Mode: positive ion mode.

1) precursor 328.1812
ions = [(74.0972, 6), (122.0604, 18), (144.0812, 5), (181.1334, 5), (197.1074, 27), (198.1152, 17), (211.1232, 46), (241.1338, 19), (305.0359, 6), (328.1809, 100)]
Low-mass fragments fit 144.0812 C10H10N+, 122.0604 C7H8NO+. Elutes at 206 s.

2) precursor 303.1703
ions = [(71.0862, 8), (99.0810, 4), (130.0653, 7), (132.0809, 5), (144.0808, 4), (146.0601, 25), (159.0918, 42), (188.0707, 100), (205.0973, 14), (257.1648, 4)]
Likely formula C17H22N2O3 ([M+H]+, ion C17H23N2O3+). Class: Carboxylic acids and derivatives. Elutes at 214 s.
Annotated peaks: 257.1648 C16H21N2O+ (CH2O2 lost); 205.0973 C11H13N2O2+ (C6H10O lost); 188.0707 C11H10NO2+; 159.0918 C10H11N2+; 146.0601 C9H8NO+; 144.0808 C10H10N+; 132.0809 C9H10N+; 130.0653 C9H8N+; 99.0810 C6H11O+; 71.0862 C5H11+
Chance of each structure for C17H22N2O3 [M+H]+: 2-(hexanoylamino)-3-(1H-indol-3-yl)propanoic acid, CCCCCC(=O)NC(Cc1c[nH]c2ccccc12)C(=O)O (in silico), p=9%; 3-(1H-indol-3-yl)-2-(3-methylpentanoylamino)propanoic acid, CCC(C)CC(=O)NC(Cc1c[nH]c2ccccc12)C(=O)O, p=8%; CC(C)C(C)C(=O)NC(Cc1c[nH]c2ccccc12)C(=O)O, p=7%; not listed, p=76%

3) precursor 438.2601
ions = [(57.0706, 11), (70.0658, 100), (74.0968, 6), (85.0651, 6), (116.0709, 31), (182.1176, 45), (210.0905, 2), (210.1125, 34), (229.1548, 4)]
Likely formula C22H35N3O6 ([M+H]+, ion C22H36N3O6+). Class: Polypeptides. Elutes at 208 s.
Annotated peaks: 229.1548 C11H21N2O3+; 210.1125 C11H16NO3+; 182.1176 C10H16NO2+; 116.0709 C5H10NO2+; 85.0651 C5H9O+; 74.0968 C4H12N+; 70.0658 C4H8N+; 57.0706 C4H9+

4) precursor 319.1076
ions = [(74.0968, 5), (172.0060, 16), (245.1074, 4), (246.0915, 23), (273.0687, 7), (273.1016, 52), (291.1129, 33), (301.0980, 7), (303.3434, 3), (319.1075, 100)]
Likely formula C19H14N2O3 ([M+H]+, ion C19H15N2O3+). Elutes at 200 s.

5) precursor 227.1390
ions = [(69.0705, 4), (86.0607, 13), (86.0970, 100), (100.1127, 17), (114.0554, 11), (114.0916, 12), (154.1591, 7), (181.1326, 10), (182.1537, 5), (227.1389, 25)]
Likely formula C11H18N2O3 ([M+H]+, ion C11H19N2O3+). Class: Carboxylic acids and derivatives. Elutes at 211 s.
Annotated peaks: 227.1389 C11H19N2O3+ (precursor); 114.0916 C6H12NO+; 114.0554 C5H8NO2+; 100.1127 C6H14N+; 86.0970 C5H12N+; 86.0607 C4H8NO+; 69.0705 C5H9+
Chance of each structure for C11H18N2O3 [M+H]+: cyclo(L-Leu-L-4-Hyp), CC(C)CC1NC(=O)C2CC(O)CN2C1=O, p=15%; CC(C)CC1NC(=O)C2C(O)CCN2C1=O, p=11%; CCC(C)C1NC(=O)C2CC(O)CN2C1=O, p=6%; CCC(C)C1NC(=O)C2C(O)CCN2C1=O, p=4%; CC(C)CC1N=C(O)C2CCC(O)N2C1=O, p=3%; not listed, p=61%

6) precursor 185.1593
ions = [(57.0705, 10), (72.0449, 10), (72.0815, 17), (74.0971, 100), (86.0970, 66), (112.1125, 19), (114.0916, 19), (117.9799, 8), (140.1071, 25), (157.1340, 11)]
No annotation. Elutes at 211 s.

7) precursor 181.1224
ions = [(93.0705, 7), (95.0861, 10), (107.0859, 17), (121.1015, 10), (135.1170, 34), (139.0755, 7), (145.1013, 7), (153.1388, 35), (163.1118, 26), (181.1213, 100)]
Tentatively Dihydroactinidiolide, CC1(C)CCCC2(C)OC(=O)C=C12 (C11H16O2, [M+H]+). Class: Benzofurans. Elutes at 210 s.
Annotated peaks: 181.1213 C11H17O2+ (precursor); 163.1118 C11H15O+ (H2O lost); 145.1013 C11H13+ (2 H2O lost); 139.0755 C8H11O2+ (C3H6 lost); 135.1170 C10H15+ (CH2O2 lost); 121.1015 C9H13+ (C2H4O2 lost); 107.0859 C8H11+ (C3H6O2 lost); 95.0861 C7H11+ (C4H6O2 lost); 93.0705 C7H9+ (C4H8O2 lost)
Chance of each structure for C11H16O2 [M+H]+: Dihydroactinidiolide, CC1(C)CCCC2(C)OC(=O)C=C12, p=57%; 2-(3,3-dimethyl-2-bicyclo[2.2.1]heptanylidene)acetic acid, CC1(C)C(=CC(=O)O)C2CCC1C2, p=3%; not listed, p=40%

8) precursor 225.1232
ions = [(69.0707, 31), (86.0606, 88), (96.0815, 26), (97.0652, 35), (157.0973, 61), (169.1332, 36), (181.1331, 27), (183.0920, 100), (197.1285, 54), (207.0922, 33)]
The ion is C11H17N2O3+. This scan alone may not settle the call. Elutes at 206 s.
Annotated peaks: 197.1285 C10H17N2O2+ (CO lost); 181.1331 C10H17N2O+ (CO2 lost); 169.1332 C9H17N2O+ (C2O2 lost); 157.0973 C7H13N2O2+ (C4H4O lost); 97.0652 C6H9O+; 96.0815 C6H10N+; 86.0606 C4H8NO+; 69.0707 C5H9+

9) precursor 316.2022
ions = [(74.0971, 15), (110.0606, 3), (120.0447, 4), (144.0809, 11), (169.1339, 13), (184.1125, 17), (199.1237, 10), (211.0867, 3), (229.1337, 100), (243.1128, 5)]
Ranked ion formulas (unconfirmed): C18H26N3O2+ (score 0.60, explains 81%). Top candidate: [M+H]+ of C18H25N3O2. Assuming C18H26N3O2+: peaks explained: 243.1128 C14H15N2O2+, 229.1337 C14H17N2O+, 199.1237 C13H15N2+, 184.1125 C13H14N+, 169.1339 C9H17N2O+, 144.0809 C10H10N+, 120.0447 C7H6NO+, 74.0971 C4H12N+. Elutes at 196 s.

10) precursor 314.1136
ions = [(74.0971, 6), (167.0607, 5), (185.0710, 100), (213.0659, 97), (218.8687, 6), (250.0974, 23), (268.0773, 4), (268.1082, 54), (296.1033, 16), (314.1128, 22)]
Tentatively CC(O)C(NC(=O)c1cc2c(cn1)[nH]c1ccccc12)C(=O)O (C16H15N3O4, [M+H]+). Elutes at 199 s.
Annotated peaks: 314.1128 C16H16N3O4+ (precursor); 296.1033 C16H14N3O3+ (H2O lost); 268.1082 C15H14N3O2+ (CH2O2 lost); 250.0974 C15H12N3O+ (CH2O2 + H2O lost); 213.0659 C12H9N2O2+; 185.0710 C11H9N2O+; 167.0607 C11H7N2+
Chance of each structure for C16H15N3O4 [M+H]+: CC(O)C(NC(=O)c1cc2c(cn1)[nH]c1ccccc12)C(=O)O, p=65%; not listed, p=35%

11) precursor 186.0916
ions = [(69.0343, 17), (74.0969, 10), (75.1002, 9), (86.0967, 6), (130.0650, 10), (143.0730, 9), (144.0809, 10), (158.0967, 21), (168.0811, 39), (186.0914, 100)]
Likely formula C12H11NO ([M+H]+, ion C12H12NO+). Elutes at 213 s.
Annotated peaks: 186.0914 C12H12NO+ (precursor); 168.0811 C12H10N+ (H2O lost); 158.0967 C11H12N+ (CO lost); 144.0809 C10H10N+ (C2H2O lost); 143.0730 C10H9N+•; 130.0650 C9H8N+ (C3H4O lost); 69.0343 C4H5O+

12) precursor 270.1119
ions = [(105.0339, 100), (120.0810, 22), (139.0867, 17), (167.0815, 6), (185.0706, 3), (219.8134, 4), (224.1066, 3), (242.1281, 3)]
[M+H]+ of C16H15NO3, probably N-Benzoyl-l-phenylalanine, O=C(NC(Cc1ccccc1)C(=O)O)c1ccccc1. Class: Carboxylic acids and derivatives. Elutes at 196 s.
Annotated peaks: 120.0810 C8H10N+ phenylalanine immonium; 105.0339 C7H5O+ benzoyl
Chance of each structure for C16H15NO3 [M+H]+: N-Benzoyl-l-phenylalanine, O=C(NC(Cc1ccccc1)C(=O)O)c1ccccc1, p=87%; not listed, p=13%

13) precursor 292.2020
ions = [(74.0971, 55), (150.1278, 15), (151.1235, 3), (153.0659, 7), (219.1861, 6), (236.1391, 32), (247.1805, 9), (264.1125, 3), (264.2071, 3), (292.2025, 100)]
Tentative composition C16H26N3O2+. Elutes at 202 s.
Annotated peaks: 292.2025 C16H26N3O2+ (precursor); 264.2071 C15H26N3O+ (CO lost); 247.1805 C15H23N2O+ (CH3NO lost); 236.1391 C12H18N3O2+ (C4H8 lost); 219.1861 C14H23N2+ (C2H3NO2 lost); 153.0659 C7H9N2O2+; 151.1235 C9H15N2+; 150.1278 C10H16N+; 74.0971 C4H12N+

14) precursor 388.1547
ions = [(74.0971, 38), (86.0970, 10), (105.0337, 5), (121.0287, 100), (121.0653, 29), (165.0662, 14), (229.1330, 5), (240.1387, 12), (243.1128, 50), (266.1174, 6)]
Tentative composition C24H22NO4+. Elutes at 206 s.
Annotated peaks: 266.1174 C17H16NO2+; 240.1387 C16H18NO+; 121.0653 C8H9O+; 121.0287 C7H5O2+; 105.0337 C7H5O+; 86.0970 C5H12N+; 74.0971 C4H12N+

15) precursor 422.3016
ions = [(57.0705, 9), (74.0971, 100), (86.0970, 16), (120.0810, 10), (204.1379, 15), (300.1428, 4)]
Low-mass fragments fit 120.0810 C8H10N+, 86.0970 C5H12N+. Elutes at 203 s.

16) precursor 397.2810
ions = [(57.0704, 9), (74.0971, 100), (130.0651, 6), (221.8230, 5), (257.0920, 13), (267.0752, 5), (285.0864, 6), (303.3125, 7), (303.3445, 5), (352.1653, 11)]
Tentatively Celiprolol, CCN(CC)C(=O)Nc1ccc(OCC(O)CNC(C)(C)C)c(C(C)=O)c1 (C20H33N3O4, [M+NH4]+). Elutes at 208 s.
Annotated peaks: 130.0651 C9H8N+; 74.0971 C4H12N+; 57.0704 C4H9+
Chance of each structure for C20H33N3O4 [M+NH4]+: Celiprolol, CCN(CC)C(=O)Nc1ccc(OCC(O)CNC(C)(C)C)c(C(C)=O)c1, p=67%; not listed, p=33%

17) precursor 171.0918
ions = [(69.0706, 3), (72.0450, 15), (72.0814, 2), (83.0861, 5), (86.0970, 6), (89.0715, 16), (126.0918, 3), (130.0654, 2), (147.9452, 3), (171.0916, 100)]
The ion is C11H11N2+. May be an in-source fragment. Elutes at 209 s.

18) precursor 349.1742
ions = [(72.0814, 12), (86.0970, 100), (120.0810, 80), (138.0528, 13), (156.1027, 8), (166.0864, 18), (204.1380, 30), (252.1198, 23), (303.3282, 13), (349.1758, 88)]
Likely formula C16H26N2O5 ([M+Na]+, ion C16H26N2NaO5+). Class: Carboxylic acids and derivatives. This ion alone may not settle the call. Elutes at 202 s.
Annotated peaks: 349.1758 C16H26N2NaO5+ (precursor); 204.1380 C13H18NO+; 166.0864 C9H12NO2+; 156.1027 C8H14NO2+; 138.0528 C5H9NNaO2+; 120.0810 C8H10N+; 86.0970 C5H12N+; 72.0814 C4H10N+

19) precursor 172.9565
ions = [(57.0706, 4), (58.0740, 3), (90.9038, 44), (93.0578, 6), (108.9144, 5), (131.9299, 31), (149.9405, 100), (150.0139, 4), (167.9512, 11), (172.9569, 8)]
Likely inorganic or metal-containing ion. Elutes at 204 s.

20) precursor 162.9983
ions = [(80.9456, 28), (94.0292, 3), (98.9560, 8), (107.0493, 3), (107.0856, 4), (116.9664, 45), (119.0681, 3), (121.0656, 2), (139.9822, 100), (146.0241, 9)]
Likely inorganic or metal-containing ion. Elutes at 205 s.

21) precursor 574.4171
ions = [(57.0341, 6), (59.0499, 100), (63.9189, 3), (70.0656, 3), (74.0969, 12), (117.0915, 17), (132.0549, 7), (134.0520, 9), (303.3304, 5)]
Likely formula C27H56O11 ([M+NH4]+, ion C27H60NO11+). Class: Organooxygen compounds. Elutes at 196 s.
Annotated peaks: 117.0915 C6H13O2+; 59.0499 C3H7O+; 57.0341 C3H5O+
Chance of each structure for C27H56O11 [M+NH4]+: CC(O)COC(C)COC(C)COC(C)COC(C)COC(C)COC(C)COC(C)COC(CO)CO (in silico), p=9%; CC(CO)OCC(C)OCC(C)OCC(C)OCC(C)OCC(C)OCC(C)OCCOCCOCCO (in silico), p=3%; not listed, p=88%

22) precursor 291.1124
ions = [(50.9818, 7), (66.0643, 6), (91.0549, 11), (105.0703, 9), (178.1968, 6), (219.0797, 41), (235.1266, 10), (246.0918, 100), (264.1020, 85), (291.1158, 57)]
Ranked ion formulas (unconfirmed): C10H19N4O4S+ (score 0.75, explains 71%). Top candidate: [M+H]+ of C10H18N4O4S. Assuming C10H19N4O4S+: peaks explained: 264.1020 C9H18N3O4S+, 246.0918 C9H16N3O3S+, 219.0797 C8H15N2O3S+, 105.0703 C8H9+, 91.0549 C7H7+. Precursor loses HCN to 264.1020, CH3NO to 246.0918. Elutes at 212 s.

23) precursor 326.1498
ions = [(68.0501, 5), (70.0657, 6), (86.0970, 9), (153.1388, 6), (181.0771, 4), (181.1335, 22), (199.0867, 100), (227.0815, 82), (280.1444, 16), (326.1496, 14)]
[M+H]+ of C18H19N3O3, probably Cc1nc(C(=O)NC(C(=O)O)C(C)C)cc2c1[nH]c1ccccc12. Elutes at 198 s.
Annotated peaks: 326.1496 C18H20N3O3+ (precursor); 280.1444 C17H18N3O+ (CH2O2 lost); 227.0815 C13H11N2O2+ (C5H9NO lost); 199.0867 C12H11N2O+; 181.0771 C12H9N2+ (*c1cc2c([nH]c3ccccc32)c(C)n1); 86.0970 C5H12N+; 70.0657 C4H8N+; 68.0501 C4H6N+
Chance of each structure for C18H19N3O3 [M+H]+: Cc1nc(C(=O)NC(C(=O)O)C(C)C)cc2c1[nH]c1ccccc12, p=74%; not listed, p=26%

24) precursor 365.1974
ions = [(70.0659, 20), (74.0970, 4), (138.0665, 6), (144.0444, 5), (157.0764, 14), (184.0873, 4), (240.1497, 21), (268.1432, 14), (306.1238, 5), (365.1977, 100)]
Likely formula C21H24N4O2 ([M+H]+, ion C21H25N4O2+). Elutes at 195 s.
Annotated peaks: 365.1977 C21H25N4O2+ (precursor); 306.1238 C18H16N3O2+ (C3H9N lost); 240.1497 C15H18N3+; 184.0873 C11H10N3+; 157.0764 C10H9N2+; 144.0444 C9H6NO+; 138.0665 C6H8N3O+; 74.0970 C4H12N+; 70.0659 C4H8N+

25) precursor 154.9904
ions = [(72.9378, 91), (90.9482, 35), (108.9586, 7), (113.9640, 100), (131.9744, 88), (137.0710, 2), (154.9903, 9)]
Likely inorganic or metal-containing ion. Elutes at 202 s.

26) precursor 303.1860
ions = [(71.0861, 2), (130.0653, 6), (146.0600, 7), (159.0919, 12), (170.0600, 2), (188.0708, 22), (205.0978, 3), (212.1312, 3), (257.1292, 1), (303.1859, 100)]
Low-mass fragments fit 159.0919 C10H11N2+, 130.0653 C9H8N+, 71.0861 C5H11+. Elutes at 213 s.

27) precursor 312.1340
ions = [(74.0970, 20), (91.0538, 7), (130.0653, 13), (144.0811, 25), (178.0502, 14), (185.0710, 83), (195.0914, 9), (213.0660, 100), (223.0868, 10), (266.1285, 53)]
[M+H]+ of C17H17N3O3, probably CC(C)C(NC(=O)c1cc2c(cn1)[nH]c1ccccc12)C(=O)O. Elutes at 201 s.
Annotated peaks: 266.1285 C16H16N3O+ (CH2O2 lost); 223.0868 C14H11N2O+ (C3H7NO2 lost); 213.0660 C12H9N2O2+ (C5H9NO lost); 195.0914 C13H11N2+; 185.0710 C11H9N2O+; 178.0502 C9H8NO3+; 144.0811 C10H10N+; 130.0653 C9H8N+; 91.0538 C7H7+
Chance of each structure for C17H17N3O3 [M+H]+: CC(C)C(NC(=O)c1cc2c(cn1)[nH]c1ccccc12)C(=O)O, p=75%; not listed, p=25%

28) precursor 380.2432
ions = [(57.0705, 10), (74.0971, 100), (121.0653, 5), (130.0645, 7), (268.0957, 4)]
Tentative composition C21H34NO5+. Elutes at 206 s.
Annotated peaks: 130.0645 C9H8N+; 121.0653 C8H9O+; 74.0971 C4H12N+; 57.0705 C4H9+

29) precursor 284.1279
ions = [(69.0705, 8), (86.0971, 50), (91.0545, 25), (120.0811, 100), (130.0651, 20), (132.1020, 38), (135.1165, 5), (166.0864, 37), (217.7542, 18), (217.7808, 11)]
Tentatively O=C(Cc1ccccc1)NC(Cc1ccccc1)C(=O)O (C17H17NO3, [M+H]+). Class: Carboxylic acids and derivatives. Elutes at 204 s.
Annotated peaks: 166.0864 C9H12NO2+; 130.0651 C9H8N+; 120.0811 C8H10N+; 91.0545 C7H7+; 86.0971 C5H12N+; 69.0705 C5H9+
Chance of each structure for C17H17NO3 [M+H]+: O=C(Cc1ccccc1)NC(Cc1ccccc1)C(=O)O, p=67%; not listed, p=33%

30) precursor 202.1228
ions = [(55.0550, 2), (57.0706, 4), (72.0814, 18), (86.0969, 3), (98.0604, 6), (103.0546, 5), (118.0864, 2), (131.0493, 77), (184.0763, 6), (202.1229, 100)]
[M+H]+ of C13H15NO, probably 1-Cinnamoylpyrrolidine, O=C(C=Cc1ccccc1)N1CCCC1. Class: Cinnamic acids and derivatives. Elutes at 200 s.
Annotated peaks: 202.1229 C13H16NO+ (precursor); 131.0493 C9H7O+ (*C(=O)C=Cc1ccccc1); 103.0546 C8H7+ (*C=Cc1ccccc1); 98.0604 C5H8NO+ (*C(=O)N1CCCC1); 72.0814 C4H10N+ (*N1CCCC1); 57.0706 C4H9+
Chance of each structure for C13H15NO [M+H]+: 1-Cinnamoylpyrrolidine, O=C(C=Cc1ccccc1)N1CCCC1, p=80%; not listed, p=20%

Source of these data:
Sample origin: Bacillus subtilis
Sample: treatment: sulfamethoxazole
Data set: ChemProp2-Xenobiotic Metabolism
